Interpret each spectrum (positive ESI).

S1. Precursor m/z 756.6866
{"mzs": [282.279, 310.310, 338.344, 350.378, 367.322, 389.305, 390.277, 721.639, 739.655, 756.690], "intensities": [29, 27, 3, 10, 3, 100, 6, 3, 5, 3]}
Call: Tentative formulas, best first: C49H90NO4+ 0.65. Assuming C49H90NO4+: fragment formulas: 739.655 C49H87O4+, 389.305 C25H41O3+, 350.378 C24H48N+, 310.310 C20H40NO+, 282.279 C18H36NO+. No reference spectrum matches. RT 21.7 min.

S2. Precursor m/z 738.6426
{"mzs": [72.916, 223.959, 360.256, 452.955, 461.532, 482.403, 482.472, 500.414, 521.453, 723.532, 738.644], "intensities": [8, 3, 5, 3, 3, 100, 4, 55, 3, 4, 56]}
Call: Tentative formulas, best first: C48H84NO4+ 0.30. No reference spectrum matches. RT 21.8 min.

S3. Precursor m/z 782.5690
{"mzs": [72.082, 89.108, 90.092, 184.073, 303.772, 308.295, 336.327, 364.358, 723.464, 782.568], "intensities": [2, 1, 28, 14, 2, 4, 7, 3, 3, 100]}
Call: Likely formula C44H80NO8P ([M+H]+, ion C44H81NO8P+). Likely class: Glycerophospholipids. RT 21.7 min.
Assigned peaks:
  72.082 C4H10N+
  90.092 C4H12NO+
  184.073 C5H15NO4P+
  308.295 C20H38NO+
  336.327 C22H42NO+
  364.358 C24H46NO+
  782.568 C44H81NO8P+ (precursor)

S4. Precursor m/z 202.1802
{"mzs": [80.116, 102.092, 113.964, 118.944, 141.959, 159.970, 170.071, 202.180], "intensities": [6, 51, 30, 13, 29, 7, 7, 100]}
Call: Ion formula C11H24NO2+; adduct and structure open. This scan alone may not settle the call. RT 21.8 min.

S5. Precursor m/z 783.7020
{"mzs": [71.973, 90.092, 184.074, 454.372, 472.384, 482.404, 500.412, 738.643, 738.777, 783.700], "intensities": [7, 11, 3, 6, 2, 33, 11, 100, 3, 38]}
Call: Precursor loses C2H7N to 738.643. Fragments with one fitting formula: 90.092 C4H12NO+. No confident formula. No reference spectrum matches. RT 21.7 min.

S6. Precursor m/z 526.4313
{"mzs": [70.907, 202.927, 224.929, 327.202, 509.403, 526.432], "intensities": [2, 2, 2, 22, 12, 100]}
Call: Likely formula C27H56O8 ([M+NH4]+, ion C27H60NO8+). Likely class: Organooxygen compounds. This scan alone may not settle the call. RT 21.8 min.
Assigned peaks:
  327.202 C14H31O8+
  509.403 C27H57O8+ loss of NH3
  526.432 C27H60NO8+ (precursor)

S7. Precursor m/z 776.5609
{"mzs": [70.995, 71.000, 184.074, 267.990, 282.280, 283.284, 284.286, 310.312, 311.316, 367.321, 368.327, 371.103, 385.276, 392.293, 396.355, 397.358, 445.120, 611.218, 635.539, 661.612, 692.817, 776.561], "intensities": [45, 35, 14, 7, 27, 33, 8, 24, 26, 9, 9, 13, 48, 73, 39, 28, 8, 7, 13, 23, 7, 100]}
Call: Ion formula probably C45H79NO7P+. Likely class: Glycerophospholipids. RT 21.7 min.
Assigned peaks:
  184.074 C5H15NO4P+
  282.280 C18H36NO+
  310.312 C20H40NO+
  367.321 C23H43O3+
  371.103 C20H20O5P+
  385.276 C25H37O3+
  776.561 C45H79NO7P+ (precursor)

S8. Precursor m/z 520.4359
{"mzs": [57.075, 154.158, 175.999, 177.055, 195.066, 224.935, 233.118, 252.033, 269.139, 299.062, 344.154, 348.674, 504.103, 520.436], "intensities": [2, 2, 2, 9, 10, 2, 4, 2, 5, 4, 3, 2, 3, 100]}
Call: Ion formula C32H58NO4+; adduct and structure open. This scan alone may not settle the call. RT 21.8 min.

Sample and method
Source: Mus musculus
MS platform: Q Exactive
Run details: genotype: wild type; extract: chloroform lipid extract, 3x diluted; material: whole brain
Dataset: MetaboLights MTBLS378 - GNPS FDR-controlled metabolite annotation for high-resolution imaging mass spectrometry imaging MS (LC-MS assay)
Keywords: GNPS Metabolomics MetaboLights
Repository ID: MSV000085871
